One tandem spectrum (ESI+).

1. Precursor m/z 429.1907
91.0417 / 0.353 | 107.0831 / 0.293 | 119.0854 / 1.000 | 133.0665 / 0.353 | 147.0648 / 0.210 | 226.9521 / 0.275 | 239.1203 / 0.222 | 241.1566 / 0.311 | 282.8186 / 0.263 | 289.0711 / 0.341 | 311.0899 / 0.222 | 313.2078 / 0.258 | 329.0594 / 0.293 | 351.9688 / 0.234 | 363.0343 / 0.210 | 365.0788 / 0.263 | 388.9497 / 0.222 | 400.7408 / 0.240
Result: Tentative composition C24H29O7+. This ion alone may not settle the call. Much of the strong signal is not assigned to this ion. Elutes at 4.9 min.

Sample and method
Study organism: Homo sapiens
Acquired on: maXis
Study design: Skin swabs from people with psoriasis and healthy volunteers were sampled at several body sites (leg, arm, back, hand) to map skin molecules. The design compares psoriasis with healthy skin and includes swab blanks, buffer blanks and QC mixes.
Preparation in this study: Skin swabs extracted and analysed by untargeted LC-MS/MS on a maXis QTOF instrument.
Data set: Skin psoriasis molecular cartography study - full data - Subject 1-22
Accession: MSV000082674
